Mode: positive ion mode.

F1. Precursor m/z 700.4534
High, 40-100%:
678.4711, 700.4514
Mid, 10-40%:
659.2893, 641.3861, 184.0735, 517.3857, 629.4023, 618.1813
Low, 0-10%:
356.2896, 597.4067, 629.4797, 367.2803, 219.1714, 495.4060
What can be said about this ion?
Best ion formula, uncertain: C35H68NNaO9P+. Another ion of the same compound would help confirm this. Some main peaks are unassigned, so the spectrum may be mixed. Retention time: 3.2 min.

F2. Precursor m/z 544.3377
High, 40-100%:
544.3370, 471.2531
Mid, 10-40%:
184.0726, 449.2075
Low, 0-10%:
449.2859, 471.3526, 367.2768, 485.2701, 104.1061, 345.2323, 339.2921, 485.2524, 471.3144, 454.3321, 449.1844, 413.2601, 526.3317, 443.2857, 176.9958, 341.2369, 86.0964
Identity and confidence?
Assigned ions: 454.3321 C22H49NO6P+, 104.1061 C5H14NO+. Best ion formula, uncertain: C26H52NNaO7P+. Retention time: 3.3 min.

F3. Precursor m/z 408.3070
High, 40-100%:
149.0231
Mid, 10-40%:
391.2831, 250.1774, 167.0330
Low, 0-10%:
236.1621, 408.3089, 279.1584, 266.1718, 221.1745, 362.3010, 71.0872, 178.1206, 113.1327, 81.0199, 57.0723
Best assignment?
Main product ions: 391.2831 C24H39O4+, 279.1584 C16H23O4+, 221.1745 C11H25O4+, 167.0330 C8H7O4+, 149.0231 C8H5O3+. Ion C24H42NO4+, likely [M+NH4]+ of C24H38O4; structure open. Likely class: Benzene and substituted derivatives. Confidence 0.87. Retention time: 3.4 min.
Chance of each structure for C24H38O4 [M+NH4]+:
- Bis(2-ethylhexyl) terephthalate, CCCCC(CC)COC(=O)c1ccc(C(=O)OCC(CC)CCCC)cc1 0.30
- bis(2-ethylhexyl) benzene-1,3-dicarboxylate, CCCCC(CC)COC(=O)c1cccc(C(=O)OCC(CC)CCCC)c1 0.09
- dioctyl benzene-1,4-dicarboxylate, CCCCCCCCOC(=O)c1ccc(C(=O)OCCCCCCCC)cc1 0.06
- bis(6-methylheptyl) benzene-1,3-dicarboxylate, CC(C)CCCCCOC(=O)c1cccc(C(=O)OCCCCCC(C)C)c1 0.04
- dioctyl benzene-1,3-dicarboxylate, CCCCCCCCOC(=O)c1cccc(C(=O)OCCCCCCCC)c1 0.04
- none of these 0.47

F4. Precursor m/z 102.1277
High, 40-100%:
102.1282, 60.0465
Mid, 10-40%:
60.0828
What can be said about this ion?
Best ion formula, uncertain: C6H16N+. Retention time: 3.4 min.

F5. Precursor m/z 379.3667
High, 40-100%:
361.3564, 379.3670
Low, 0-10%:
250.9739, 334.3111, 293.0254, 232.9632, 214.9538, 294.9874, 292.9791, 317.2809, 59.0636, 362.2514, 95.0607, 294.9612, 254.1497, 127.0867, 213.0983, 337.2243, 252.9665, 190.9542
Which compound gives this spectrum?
Losses from the precursor: H2O to 361.3564. Best ion formula, uncertain: C24H47N2O+. Confidence 0.53. Retention time: 3.4 min.

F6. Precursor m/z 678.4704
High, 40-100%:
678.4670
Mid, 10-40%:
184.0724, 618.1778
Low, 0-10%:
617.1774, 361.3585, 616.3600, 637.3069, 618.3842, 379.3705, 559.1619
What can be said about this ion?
A weak lead: PC 27:1;O, C35H68NO9P, [M+H]+. Confidence 0.67. Retention time: 3.4 min.

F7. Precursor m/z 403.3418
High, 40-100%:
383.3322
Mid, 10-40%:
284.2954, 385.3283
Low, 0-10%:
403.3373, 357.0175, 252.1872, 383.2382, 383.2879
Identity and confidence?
Composition C23H47O5+; not identified further. A better scan would help confirm this. Some main peaks are unassigned, so the spectrum may be mixed. Retention time: 3.5 min.

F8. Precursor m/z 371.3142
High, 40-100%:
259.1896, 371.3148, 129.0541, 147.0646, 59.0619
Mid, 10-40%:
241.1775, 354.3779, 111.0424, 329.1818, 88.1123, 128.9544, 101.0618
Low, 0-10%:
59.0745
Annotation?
Ion C22H43O4+, likely [M+H]+ of C22H42O4; structure open. Likely class: Fatty Acyls. A better scan would help confirm this. Confidence 0.88. Retention time: 3.5 min.
Chance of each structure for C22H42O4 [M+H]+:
- Di(2-ethylhexyl) adipate, CCCCC(CC)COC(=O)CCCCC(=O)OCC(CC)CCCC 0.30
- Dioctyl adipate, CCCCCCCCOC(=O)CCCCC(=O)OCCCCCCCC 0.10
- bis(6-methylheptyl) hexanedioate, CC(C)CCCCCOC(=O)CCCCC(=O)OCCCCCC(C)C 0.03
- none of these 0.57

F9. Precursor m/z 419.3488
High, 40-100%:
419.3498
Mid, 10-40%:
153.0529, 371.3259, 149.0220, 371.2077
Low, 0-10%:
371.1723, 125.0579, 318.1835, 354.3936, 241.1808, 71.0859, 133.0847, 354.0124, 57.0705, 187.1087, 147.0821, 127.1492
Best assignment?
Small ions: 71.0859 C5H11+, 57.0705 C4H9+. Retention time: 3.6 min.

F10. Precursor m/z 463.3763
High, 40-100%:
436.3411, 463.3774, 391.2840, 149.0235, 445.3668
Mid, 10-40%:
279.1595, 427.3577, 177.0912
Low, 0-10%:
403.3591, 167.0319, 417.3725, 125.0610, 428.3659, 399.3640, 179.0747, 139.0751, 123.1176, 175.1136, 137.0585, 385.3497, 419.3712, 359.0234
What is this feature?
Losses from the precursor: H2O to 445.3668. Assigned ions: 445.3668 C29H49O3+, 391.2840 C24H39O4+, 279.1595 C16H23O4+, 149.0235 C8H5O3+. Ion C29H51O4+, likely [M+H]+ of C29H50O4; structure open. Confidence 0.77. Retention time: 3.6 min.

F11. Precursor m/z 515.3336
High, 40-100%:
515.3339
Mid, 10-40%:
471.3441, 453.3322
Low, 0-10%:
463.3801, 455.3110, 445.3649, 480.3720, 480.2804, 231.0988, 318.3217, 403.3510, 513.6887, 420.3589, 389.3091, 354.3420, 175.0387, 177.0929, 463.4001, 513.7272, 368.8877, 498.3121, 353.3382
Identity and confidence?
Losses from the precursor: CO2 to 471.3441, C2H4O2 to 455.3110. Fragment formulas: 471.3441 C28H48NaO4+, 455.3110 C27H44NaO4+, 453.3322 C28H46NaO3+, 231.0988 C12H16NaO3+. Best ion formula, uncertain: C29H48NaO6+. Confidence 0.77. Retention time: 3.6 min.

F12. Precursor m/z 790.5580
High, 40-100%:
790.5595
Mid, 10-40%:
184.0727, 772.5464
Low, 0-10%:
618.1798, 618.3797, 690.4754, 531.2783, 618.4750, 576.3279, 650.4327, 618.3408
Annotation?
Losses from the precursor: H2O to 772.5464. Fragment formulas: 772.5464 C42H79NO9P+, 690.4754 C36H69NO9P+, 618.3797 C31H57NO9P+, 184.0727 C5H15NO4P+. Best ion formula, uncertain: C42H81NO10P+. Confidence 0.90. Retention time: 3.6 min.

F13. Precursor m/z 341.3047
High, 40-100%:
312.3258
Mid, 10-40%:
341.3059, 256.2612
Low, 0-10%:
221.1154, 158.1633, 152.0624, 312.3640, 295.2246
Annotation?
Best ion formula, uncertain: C21H41O3+. Another ion of the same compound would help confirm this. Some main peaks are unassigned, so the spectrum may be mixed. Retention time: 3.8 min.

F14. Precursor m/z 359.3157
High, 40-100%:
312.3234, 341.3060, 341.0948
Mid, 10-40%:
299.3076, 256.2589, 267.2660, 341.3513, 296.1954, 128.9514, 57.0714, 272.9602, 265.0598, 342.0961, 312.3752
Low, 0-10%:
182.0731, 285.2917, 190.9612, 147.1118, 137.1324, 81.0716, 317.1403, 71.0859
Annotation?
Losses from the precursor: H2O to 341.3060. Assigned ions: 341.3060 C21H41O3+, 137.1324 C10H17+. Composition C21H43O4+; not identified further. Some main peaks are unassigned, so the spectrum may be mixed. Retention time: 3.8 min.

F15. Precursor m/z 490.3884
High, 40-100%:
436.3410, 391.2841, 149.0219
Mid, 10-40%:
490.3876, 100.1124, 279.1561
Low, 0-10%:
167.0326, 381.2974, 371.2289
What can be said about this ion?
Best ion formula, uncertain: C30H52NO4+. Confidence 0.66. Retention time: 3.8 min.

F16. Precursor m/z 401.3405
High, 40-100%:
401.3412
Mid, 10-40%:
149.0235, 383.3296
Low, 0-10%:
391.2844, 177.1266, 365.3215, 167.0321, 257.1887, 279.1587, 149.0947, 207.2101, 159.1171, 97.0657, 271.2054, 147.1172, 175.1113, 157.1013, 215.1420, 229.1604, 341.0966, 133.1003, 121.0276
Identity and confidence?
Losses from the precursor: H2O to 383.3296. Assigned ions: 383.3296 C27H43O+, 365.3215 C27H41+, 177.1266 C12H17O+. Composition C27H45O2+; not identified further. Retention time: 3.8 min.

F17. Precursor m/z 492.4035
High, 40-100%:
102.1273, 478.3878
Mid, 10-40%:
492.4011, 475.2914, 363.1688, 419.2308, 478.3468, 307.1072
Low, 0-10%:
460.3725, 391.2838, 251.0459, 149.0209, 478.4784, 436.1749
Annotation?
Best ion formula, uncertain: C30H54NO4+. A better scan would help confirm this. Confidence 0.77. Retention time: 3.9 min.

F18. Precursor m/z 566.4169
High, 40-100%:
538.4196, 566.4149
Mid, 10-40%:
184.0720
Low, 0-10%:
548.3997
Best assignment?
Losses from the precursor: CO to 538.4196. Likely the lipid LPC 21:0 (C29H60NO7P, [M+H]+). Confidence 0.71. Retention time: 3.9 min.

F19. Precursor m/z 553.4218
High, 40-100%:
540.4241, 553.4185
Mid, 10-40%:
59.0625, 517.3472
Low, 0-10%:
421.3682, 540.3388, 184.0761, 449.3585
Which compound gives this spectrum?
Composition C31H57N2O6+; not identified further. Another ion of the same compound would help confirm this. Some main peaks are unassigned, so the spectrum may be mixed. Retention time: 3.9 min.

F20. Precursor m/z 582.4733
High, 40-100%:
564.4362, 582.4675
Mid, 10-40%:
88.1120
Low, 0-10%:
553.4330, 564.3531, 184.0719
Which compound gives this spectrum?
Small ions: 88.1120 C5H14N+. Formula candidates: C34H64NO6+ (score 0.44, explains 81%). Retention time: 3.9 min.

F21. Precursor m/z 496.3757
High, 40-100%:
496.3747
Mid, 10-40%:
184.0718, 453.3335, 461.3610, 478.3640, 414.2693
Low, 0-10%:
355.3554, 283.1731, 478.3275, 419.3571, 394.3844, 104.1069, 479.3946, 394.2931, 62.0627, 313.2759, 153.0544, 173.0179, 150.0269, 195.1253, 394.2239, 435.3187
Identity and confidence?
Losses from the precursor: H2O to 478.3640, C2H8NO4P to 355.3554. Composition C25H55NO6P+; not identified further. Retention time: 3.9 min.

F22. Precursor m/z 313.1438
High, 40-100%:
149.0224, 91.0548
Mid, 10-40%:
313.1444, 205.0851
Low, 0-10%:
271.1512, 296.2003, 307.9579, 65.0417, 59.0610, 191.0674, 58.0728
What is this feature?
Main product ions: 205.0851 C12H13O3+, 149.0224 C8H5O3+, 91.0548 C7H7+. Likely Benzyl butyl phthalate, CCCCOC(=O)c1ccccc1C(=O)OCc1ccccc1 or a close isomer (C19H20O4, [M+H]+). Likely class: Benzene and substituted derivatives. Confidence 0.80. Retention time: 4.0 min.
Chance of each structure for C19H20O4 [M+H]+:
- Benzyl butyl phthalate, CCCCOC(=O)c1ccccc1C(=O)OCc1ccccc1 0.45
- none of these 0.55

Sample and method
Source: Mus musculus
Preparation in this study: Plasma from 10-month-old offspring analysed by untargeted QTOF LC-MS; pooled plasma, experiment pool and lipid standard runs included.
Time: 10 months
Material: plasma
Treatment: maternal control diet, no BPA
Title: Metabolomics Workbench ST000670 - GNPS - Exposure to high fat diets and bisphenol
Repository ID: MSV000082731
